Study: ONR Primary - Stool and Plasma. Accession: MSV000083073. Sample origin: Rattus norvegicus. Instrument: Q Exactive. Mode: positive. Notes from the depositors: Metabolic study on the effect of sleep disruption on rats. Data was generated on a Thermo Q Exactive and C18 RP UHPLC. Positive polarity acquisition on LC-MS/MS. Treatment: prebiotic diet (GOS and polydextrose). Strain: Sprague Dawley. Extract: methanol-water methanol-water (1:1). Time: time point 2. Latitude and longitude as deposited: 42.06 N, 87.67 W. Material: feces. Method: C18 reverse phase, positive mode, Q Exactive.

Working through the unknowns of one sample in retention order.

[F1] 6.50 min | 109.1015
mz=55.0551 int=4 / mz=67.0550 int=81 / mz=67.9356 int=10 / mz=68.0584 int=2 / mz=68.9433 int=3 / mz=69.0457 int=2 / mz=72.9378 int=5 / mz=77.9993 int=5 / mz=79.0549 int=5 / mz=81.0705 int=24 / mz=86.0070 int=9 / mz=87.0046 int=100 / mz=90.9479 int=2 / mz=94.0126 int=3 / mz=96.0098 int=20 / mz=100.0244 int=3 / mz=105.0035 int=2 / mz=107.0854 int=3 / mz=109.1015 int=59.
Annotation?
Composition C8H13+; not identified further. A better scan would help confirm this.

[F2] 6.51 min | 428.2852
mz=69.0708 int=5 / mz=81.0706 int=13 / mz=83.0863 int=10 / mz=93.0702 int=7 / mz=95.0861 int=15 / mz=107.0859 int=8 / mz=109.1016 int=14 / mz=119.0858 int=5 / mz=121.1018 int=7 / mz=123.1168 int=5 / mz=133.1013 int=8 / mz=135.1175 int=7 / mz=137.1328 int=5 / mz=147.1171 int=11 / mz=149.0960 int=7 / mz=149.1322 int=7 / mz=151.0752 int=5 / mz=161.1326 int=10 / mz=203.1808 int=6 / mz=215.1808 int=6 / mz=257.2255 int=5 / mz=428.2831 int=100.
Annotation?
Tentative composition C25H40NaO4+. The selected precursor is its M+1 isotope peak. (p = 0.59)

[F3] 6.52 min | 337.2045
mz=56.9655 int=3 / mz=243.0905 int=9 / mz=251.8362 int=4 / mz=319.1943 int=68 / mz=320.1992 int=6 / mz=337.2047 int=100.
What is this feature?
Mass differences fit H2O to 319.1943. Ranked ion formulas (unconfirmed): C16H33O5S+ (47% of fragment height). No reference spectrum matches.

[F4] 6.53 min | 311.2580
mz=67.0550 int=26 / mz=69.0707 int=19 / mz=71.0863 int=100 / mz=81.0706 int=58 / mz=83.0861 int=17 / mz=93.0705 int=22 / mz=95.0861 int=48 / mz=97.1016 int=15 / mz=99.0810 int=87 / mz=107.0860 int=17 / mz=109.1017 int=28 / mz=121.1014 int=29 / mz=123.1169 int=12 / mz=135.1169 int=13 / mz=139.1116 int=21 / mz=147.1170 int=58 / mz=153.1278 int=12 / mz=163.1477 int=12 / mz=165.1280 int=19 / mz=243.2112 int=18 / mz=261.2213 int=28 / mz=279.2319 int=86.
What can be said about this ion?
A weak lead: FA 18:2;O methyl ester, C19H34O3, [M+H]+. (p = 0.65).
Assigned peaks: 279.2319 = C18H31O2+; 261.2213 = C18H29O+; 243.2112 = C18H27+; 165.1280 = C11H17O+; 163.1477 = C12H19+; 153.1278 = C10H17O+; 147.1170 = C11H15+; 139.1116 = C9H15O+; 135.1169 = C10H15+; 123.1169 = C9H15+; 121.1014 = C9H13+; 109.1017 = C8H13+; 107.0860 = C8H11+; 99.0810 = C6H11O+; 97.1016 = C7H13+; 95.0861 = C7H11+; 93.0705 = C7H9+; 83.0861 = C6H11+; 81.0706 = C6H9+; 71.0863 = C5H11+; 69.0707 = C5H9+; 67.0550 = C5H7+

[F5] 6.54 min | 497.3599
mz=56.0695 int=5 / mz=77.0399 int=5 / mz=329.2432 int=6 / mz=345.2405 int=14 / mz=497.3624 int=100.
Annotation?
Tentative composition C30H50NaO4+. A better scan would help confirm this.

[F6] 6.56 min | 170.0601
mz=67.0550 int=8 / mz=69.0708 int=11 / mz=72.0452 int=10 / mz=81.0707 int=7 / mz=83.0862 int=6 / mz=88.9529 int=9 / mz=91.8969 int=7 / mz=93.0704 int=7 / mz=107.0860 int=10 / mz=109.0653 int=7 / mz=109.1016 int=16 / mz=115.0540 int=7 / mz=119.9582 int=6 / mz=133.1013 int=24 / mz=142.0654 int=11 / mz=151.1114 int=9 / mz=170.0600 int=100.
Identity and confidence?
Tentative composition C11H8NO+.

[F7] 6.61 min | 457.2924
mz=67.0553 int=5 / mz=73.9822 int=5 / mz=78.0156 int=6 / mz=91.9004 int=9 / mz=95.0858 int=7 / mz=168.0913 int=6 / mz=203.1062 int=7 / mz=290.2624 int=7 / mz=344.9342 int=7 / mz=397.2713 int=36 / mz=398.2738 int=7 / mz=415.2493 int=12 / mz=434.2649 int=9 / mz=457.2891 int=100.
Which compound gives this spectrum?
Mass differences fit C2H4O2 to 397.2713. By mass alone: 95.0858 C7H11+. Formula: undetermined. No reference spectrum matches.

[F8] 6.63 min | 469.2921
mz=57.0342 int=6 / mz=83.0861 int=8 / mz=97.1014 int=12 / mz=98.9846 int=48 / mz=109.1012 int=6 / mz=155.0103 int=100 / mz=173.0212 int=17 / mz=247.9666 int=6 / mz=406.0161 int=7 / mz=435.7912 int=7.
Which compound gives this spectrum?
A weak lead: LPG O-16:1, C22H45O8P, [M+H]+. (p = 0.68).
Assigned peaks: 173.0212 = C3H10O6P+; 155.0103 = C3H8O5P+; 109.1012 = C8H13+; 98.9846 = H4O4P+; 97.1014 = C7H13+; 83.0861 = C6H11+; 57.0342 = C3H5O+

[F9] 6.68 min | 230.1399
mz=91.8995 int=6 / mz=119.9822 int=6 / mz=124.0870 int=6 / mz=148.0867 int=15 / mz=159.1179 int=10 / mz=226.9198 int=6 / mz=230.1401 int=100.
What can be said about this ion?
Composition C12H16N5+; not identified further. A better scan would help confirm this.

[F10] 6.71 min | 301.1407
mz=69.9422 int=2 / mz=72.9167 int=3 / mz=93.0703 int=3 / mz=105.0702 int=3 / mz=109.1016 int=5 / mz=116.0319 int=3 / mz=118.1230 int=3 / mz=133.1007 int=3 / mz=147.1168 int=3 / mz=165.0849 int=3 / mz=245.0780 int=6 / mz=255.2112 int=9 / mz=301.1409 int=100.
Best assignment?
Tentative composition C16H22NaO4+. (p = 0.76).
Assigned peaks: 301.1409 = C16H22NaO4+ (precursor); 245.0780 = C12H14NaO4+; 147.1168 = C11H15+; 133.1007 = C10H13+; 109.1016 = C8H13+; 105.0702 = C8H9+; 93.0703 = C7H9+

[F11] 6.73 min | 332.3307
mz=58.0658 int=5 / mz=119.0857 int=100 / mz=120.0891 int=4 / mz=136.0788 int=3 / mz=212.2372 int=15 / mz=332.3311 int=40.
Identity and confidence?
[M]+ of C23H42N; probably dodecyl-[(4-ethylphenyl)methyl]-dimethylazanium, CCCCCCCCCCCC[N+](C)(C)Cc1ccc(CC)cc1 or a near isomer. (p = 0.72).
Ranked candidates for C23H42N [M]+: dodecyl-[(4-ethylphenyl)methyl]-dimethylazanium, CCCCCCCCCCCC[N+](C)(C)Cc1ccc(CC)cc1 (72%); none of these (28%)
Assigned peaks: 332.3311 = C23H42N+ (precursor); 212.2372 = C14H30N+; 119.0857 = C9H11+; 58.0658 = C3H8N+

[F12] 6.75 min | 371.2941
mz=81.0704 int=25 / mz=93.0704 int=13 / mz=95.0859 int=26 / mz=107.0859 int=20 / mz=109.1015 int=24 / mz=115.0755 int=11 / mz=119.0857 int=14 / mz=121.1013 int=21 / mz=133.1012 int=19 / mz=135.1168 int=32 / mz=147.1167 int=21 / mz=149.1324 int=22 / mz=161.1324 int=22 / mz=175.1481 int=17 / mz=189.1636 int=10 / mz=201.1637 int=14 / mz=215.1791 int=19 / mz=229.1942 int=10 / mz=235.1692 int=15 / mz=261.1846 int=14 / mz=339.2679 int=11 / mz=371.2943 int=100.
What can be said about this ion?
[M+H-2H2O]+ of C25H42O4; probably Methyl Deoxycholate, COC(=O)CCC(C)C1CCC2C3CCC4CC(O)CCC4(C)C3CC(O)C12C or a near isomer. Class: Steroids and steroid derivatives. (p = 0.84).
Ranked candidates: Methyl Deoxycholate, COC(=O)CCC(C)C1CCC2C3CCC4CC(O)CCC4(C)C3CC(O)C12C as [M+H-2H2O]+ (24%); COC(=O)CCC(C)C1CCC2C3C(O)CC4CC(O)CCC4(C)C3CCC12C as [M+H-2H2O]+ (6%); COC(=O)CCC(C)C1CCC2C3CCC4C=CCCC4(C)C3CC(O)C12C as [M+H-H2O]+ (5%); COC(=O)CCC(C)C1CCC2C3CCC4CC(O)CCC4(C)C3C(O)CC12C as [M+H-2H2O]+ (5%); CC(CCC(=O)O)C1(C)CCC2C3C(O)CC4CC(O)CCC4(C)C3CCC21C as [M+H-2H2O]+ (3%); none of these (57%)
Assigned peaks: 371.2943 = C25H39O2+ (precursor); 339.2679 = C24H35O+; 261.1846 = C17H25O2+; 235.1692 = C15H23O2+; 215.1791 = C16H23+; 201.1637 = C15H21+; 189.1636 = C14H21+; 175.1481 = C13H19+; 161.1324 = C12H17+; 149.1324 = C11H17+; 147.1167 = C11H15+; 135.1168 = C10H15+; 133.1012 = C10H13+; 121.1013 = C9H13+; 119.0857 = C9H11+; 115.0755 = C6H11O2+; 109.1015 = C8H13+; 107.0859 = C8H11+; 95.0859 = C7H11+; 93.0704 = C7H9+; 81.0704 = C6H9+

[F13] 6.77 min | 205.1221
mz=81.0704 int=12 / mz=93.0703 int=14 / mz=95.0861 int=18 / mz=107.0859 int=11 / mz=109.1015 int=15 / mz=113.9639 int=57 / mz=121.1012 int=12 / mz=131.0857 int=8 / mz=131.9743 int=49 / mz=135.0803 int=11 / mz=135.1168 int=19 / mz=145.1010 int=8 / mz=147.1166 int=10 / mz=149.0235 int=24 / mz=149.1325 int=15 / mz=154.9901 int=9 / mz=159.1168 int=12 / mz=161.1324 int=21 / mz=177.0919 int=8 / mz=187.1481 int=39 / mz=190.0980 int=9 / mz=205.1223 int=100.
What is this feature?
Tentative composition C13H17O2+. (p = 0.76).
Assigned peaks: 205.1223 = C13H17O2+ (precursor); 177.0919 = C11H13O2+; 161.1324 = C12H17+; 159.1168 = C12H15+; 149.1325 = C11H17+; 147.1166 = C11H15+; 145.1010 = C11H13+; 135.1168 = C10H15+; 135.0803 = C9H11O+; 131.0857 = C10H11+; 121.1012 = C9H13+; 109.1015 = C8H13+; 107.0859 = C8H11+; 95.0861 = C7H11+; 93.0703 = C7H9+; 81.0704 = C6H9+

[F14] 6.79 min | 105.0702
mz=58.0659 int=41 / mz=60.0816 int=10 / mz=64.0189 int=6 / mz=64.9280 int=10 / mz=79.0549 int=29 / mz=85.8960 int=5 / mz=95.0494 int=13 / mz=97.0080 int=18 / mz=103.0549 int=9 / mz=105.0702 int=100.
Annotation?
Composition C8H9+; not identified further. A better scan would help confirm this.

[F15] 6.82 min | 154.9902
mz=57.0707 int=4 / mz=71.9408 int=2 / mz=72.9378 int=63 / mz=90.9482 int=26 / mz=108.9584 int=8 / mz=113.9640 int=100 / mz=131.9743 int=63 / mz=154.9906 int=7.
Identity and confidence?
Reads as inorganic or metal-containing ion. (p = 0.80)
